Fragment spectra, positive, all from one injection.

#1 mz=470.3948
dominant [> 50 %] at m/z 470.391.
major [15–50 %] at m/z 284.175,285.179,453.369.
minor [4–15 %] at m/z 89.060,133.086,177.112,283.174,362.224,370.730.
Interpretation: Tentative composition C24H54NO7+. The selected precursor is its M+2 isotope peak. RT = 100 s

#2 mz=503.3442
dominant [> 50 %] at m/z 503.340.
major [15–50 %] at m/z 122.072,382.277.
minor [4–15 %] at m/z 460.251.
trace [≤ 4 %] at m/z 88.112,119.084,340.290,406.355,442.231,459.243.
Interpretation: Likely formula C28H47N4O2S ([M]+, ion C28H47N4O2S+). Likely class: Diazines. RT = 105 s.
Peak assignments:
- 88.112 = C5H14N+
- 122.072 = C6H8N3+
- 382.277 = C22H40NO2S+
- 503.340 = precursor
Possible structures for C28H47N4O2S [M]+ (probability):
- CCCCCCCCCCCCCCCC(=O)OCCc1sc[n+](Cc2cnc(C)nc2N)c1C (in silico) 0.16
- CCCCCCCCCCCCCCCC(=O)Nc1nc(C)ncc1C[n+]1csc(CCO)c1C (in silico) 0.05
- other 0.79

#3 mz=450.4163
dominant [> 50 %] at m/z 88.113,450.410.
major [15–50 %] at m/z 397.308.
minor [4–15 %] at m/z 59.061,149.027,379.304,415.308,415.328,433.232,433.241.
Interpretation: Small ions: 88.113 C5H14N+, 59.061 C2H7N2+. Formula: undetermined. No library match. RT = 107 s

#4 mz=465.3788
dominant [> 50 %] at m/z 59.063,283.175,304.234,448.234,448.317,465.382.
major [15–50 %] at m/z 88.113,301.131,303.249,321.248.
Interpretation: Composition C25H53O7+; not identified further. Another ion of the same compound would help confirm this. RT = 125 s

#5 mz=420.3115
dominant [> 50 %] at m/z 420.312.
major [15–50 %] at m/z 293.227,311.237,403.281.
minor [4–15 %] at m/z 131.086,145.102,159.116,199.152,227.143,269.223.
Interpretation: Composition C25H42NO4+; not identified further. RT = 127 s

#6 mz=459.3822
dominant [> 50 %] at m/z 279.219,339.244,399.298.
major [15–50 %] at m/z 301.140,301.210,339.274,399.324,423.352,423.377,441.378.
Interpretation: Tentative composition C30H51O3+. Another ion of the same compound would help confirm this. RT = 138 s

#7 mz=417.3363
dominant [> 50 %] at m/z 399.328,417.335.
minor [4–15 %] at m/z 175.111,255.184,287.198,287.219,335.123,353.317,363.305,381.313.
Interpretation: Tentative composition C27H45O3+. This spectrum alone may not be enough to confirm it. RT = 141 s.
Peak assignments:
- 175.111 = C12H15O+
- 363.305 = C27H39+
- 381.313 = C27H41O+
- 399.328 = C27H43O2+
- 417.335 = precursor

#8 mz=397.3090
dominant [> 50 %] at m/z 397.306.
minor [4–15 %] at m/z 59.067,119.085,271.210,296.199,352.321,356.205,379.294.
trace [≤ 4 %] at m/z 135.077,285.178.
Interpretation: Small ions: 119.085 C9H11+. Formula: undetermined. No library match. RT = 143 s

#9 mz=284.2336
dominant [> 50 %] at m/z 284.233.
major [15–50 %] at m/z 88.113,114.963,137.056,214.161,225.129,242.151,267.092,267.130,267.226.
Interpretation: Small ions: 88.113 C5H14N+. Formula: undetermined. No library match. RT = 148 s

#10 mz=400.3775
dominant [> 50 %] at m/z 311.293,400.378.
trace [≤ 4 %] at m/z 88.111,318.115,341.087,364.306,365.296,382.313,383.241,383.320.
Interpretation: Tentative composition C24H50NO3+. RT = 148 s.
Peak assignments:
- 311.293 = C20H39O2+
- 400.378 = precursor

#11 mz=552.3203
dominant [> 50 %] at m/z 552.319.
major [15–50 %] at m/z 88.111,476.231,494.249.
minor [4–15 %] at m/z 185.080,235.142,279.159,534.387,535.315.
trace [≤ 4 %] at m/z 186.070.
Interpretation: Small ions: 88.111 C5H14N+. Formula: undetermined. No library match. RT = 150 s

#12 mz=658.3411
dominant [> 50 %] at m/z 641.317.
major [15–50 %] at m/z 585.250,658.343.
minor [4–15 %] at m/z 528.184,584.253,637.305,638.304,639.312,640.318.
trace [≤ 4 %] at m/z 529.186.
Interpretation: Mass differences fit NH3 to 641.317. Tentative formulas, best first: C36H52NO8S+ 0.15. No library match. RT = 157 s

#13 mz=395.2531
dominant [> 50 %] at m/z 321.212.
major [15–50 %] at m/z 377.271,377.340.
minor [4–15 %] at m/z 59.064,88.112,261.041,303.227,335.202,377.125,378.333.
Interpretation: Small ions: 88.112 C5H14N+. Formula: undetermined. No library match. RT = 168 s

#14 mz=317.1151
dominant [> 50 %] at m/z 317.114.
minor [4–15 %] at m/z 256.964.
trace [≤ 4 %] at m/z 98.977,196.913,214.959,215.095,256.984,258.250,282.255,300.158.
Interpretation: Tentative composition C16H22KO4+. Another ion of the same compound would help confirm this. RT = 173 s

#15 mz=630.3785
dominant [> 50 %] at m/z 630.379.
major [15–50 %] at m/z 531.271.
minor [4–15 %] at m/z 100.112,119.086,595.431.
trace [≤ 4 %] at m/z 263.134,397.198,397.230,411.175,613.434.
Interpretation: Small ions: 119.086 C9H11+, 100.112 C6H14N+. Formula: undetermined. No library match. RT = 175 s

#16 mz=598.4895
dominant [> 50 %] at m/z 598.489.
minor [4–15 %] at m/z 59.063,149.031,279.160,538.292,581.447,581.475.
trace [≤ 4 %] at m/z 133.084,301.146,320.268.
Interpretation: Composition C31H68NO9+; not identified further. A better scan would help confirm this. RT = 180 s

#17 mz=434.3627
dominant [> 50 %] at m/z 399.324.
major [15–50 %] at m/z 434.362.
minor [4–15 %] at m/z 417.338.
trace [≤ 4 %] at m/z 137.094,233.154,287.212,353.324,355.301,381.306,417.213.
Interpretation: Likely formula C27H44O3 ([M+NH4]+, ion C27H48NO3+). Likely class: Steroids and steroid derivatives. RT = 195 s.
Peak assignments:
- 399.324 = C27H43O2+
- 417.338 = C27H45O3+
- 434.362 = precursor

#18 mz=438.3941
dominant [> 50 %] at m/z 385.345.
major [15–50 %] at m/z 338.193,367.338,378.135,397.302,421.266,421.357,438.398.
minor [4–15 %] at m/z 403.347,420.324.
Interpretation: Tentative composition C27H52NO3+. RT = 195 s

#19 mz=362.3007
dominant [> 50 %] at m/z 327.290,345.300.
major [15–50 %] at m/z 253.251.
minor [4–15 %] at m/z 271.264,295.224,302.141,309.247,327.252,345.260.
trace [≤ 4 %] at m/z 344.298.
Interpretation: Tentative formulas, best first: C18H40N3O4+ 0.15. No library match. RT = 200 s

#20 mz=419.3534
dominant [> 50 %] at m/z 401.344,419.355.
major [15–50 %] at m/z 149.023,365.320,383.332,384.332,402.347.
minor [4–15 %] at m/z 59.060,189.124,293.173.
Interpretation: Mass differences fit H2O to 401.344, 2 H2O to 383.332. Small ions: 59.060 C2H7N2+. Formula: undetermined. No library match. RT = 212 s

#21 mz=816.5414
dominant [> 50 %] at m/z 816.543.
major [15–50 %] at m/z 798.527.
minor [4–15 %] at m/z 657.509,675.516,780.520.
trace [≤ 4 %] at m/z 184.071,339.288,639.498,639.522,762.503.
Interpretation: Tentative composition C43H79NO11P+. RT = 213 s.
Peak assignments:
- 339.288 = C21H39O3+
- 675.516 = C41H71O7+
- 780.520 = C43H75NO9P+
- 798.527 = C43H77NO10P+
- 816.543 = precursor

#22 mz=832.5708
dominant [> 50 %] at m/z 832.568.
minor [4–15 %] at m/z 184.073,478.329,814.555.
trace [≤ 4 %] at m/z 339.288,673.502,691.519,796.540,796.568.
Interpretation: Likely formula C44H82NO11P ([M+H]+, ion C44H83NO11P+). RT = 219 s.
Peak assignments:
- 184.073 = C5H15NO4P+
- 339.288 = C21H39O3+
- 478.329 = C24H49NO6P+
- 691.519 = C41H71O8+
- 814.555 = C44H81NO10P+
- 832.568 = precursor
Possible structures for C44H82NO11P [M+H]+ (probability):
- p-isopgf2-pc, CCCCCCCCCCCCCCCC(=O)OCC(COP(=O)([O-])OCC[N+](C)(C)C)OC(=O)CCCC=CCC1C(O)CC(O)C1C=CC(O)CCCCC 0.12
- CCCCCCCCCCCCCCCC(=O)OC(COC(=O)CCCCCCC1C(O)CC(=O)C1C=CC(O)CCCCC)COP(=O)([O-])OCC[N+](C)(C)C 0.04
- other 0.84

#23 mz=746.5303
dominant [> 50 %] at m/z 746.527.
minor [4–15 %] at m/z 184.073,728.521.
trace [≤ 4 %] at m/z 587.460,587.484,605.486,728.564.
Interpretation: A weak lead: PC 32:2;O, C40H76NO9P, [M+H]+. RT = 224 s.
Peak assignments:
- 184.073 = C5H15NO4P+
- 587.460 = C37H64O3P+
- 728.521 = C40H75NO8P+
- 746.527 = precursor

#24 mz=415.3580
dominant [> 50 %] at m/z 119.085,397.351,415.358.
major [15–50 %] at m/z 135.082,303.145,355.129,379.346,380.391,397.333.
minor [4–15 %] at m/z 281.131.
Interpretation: Tentative composition C28H47O2+. A better scan would help confirm this. RT = 225 s

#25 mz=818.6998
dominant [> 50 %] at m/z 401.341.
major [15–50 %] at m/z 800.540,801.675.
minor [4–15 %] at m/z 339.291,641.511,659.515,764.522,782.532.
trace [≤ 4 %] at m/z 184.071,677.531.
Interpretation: Tentative composition C54H92NO4+. Another ion of the same compound would help confirm this. RT = 226 s.
Peak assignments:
- 339.291 = C21H39O3+
- 401.341 = C27H45O2+
- 801.675 = C54H89O4+

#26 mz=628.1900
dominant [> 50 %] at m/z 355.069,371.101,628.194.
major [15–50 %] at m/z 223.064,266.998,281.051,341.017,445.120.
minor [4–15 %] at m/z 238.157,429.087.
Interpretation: Formula: undetermined. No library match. RT = 239 s

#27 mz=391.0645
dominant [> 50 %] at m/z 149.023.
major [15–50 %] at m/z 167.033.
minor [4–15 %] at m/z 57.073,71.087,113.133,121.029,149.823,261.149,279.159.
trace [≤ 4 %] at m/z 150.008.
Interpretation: Small ions: 113.133 C8H17+. Tentative formulas, best first: C11H20O13P+ 0.14. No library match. RT = 241 s

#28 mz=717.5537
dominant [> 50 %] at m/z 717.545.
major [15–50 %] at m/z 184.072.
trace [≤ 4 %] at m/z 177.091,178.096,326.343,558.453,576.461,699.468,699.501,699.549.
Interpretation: Tentative formulas, best first: C39H78N2O7P+ 0.10. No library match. RT = 242 s

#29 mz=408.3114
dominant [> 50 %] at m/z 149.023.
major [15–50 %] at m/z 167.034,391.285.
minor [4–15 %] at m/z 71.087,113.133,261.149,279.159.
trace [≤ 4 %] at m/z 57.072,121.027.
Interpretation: Likely formula C24H38O4 ([M+NH4]+, ion C24H42NO4+). RT = 244 s.
Peak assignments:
- 113.133 = C8H17+
- 149.023 = C8H5O3+
- 167.034 = C8H7O4+
- 279.159 = C16H23O4+
- 391.285 = C24H39O4+
Possible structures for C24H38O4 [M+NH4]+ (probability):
- Bis(2-ethylhexyl) terephthalate, CCCCC(CC)COC(=O)c1ccc(C(=O)OCC(CC)CCCC)cc1 0.30
- bis(2-ethylhexyl) benzene-1,3-dicarboxylate, CCCCC(CC)COC(=O)c1cccc(C(=O)OCC(CC)CCCC)c1 0.09
- dioctyl benzene-1,4-dicarboxylate, CCCCCCCCOC(=O)c1ccc(C(=O)OCCCCCCCC)cc1 0.06
- bis(6-methylheptyl) benzene-1,3-dicarboxylate, CC(C)CCCCCOC(=O)c1cccc(C(=O)OCCCCCC(C)C)c1 0.04
- dioctyl benzene-1,3-dicarboxylate, CCCCCCCCOC(=O)c1cccc(C(=O)OCCCCCCCC)c1 0.04
- other 0.47

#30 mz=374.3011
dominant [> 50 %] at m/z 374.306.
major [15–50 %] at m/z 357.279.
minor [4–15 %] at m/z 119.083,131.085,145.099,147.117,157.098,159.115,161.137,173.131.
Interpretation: Small ions: 147.117 C11H15+, 131.085 C10H11+. Formula: undetermined. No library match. RT = 256 s

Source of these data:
Species: Homo sapiens
Sample metadata: genotype: vector control; treatment: BSA-oleate; material: HuH-7_Lok liver cell line cells; medium: delipidated serum DMEM; dose: 200 µM oleate for 24 h; strain: HuH-7_Lok
Data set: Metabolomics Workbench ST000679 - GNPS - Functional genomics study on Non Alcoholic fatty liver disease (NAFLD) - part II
Tags: Metabolomics Workbench, ST000679, MS analysis
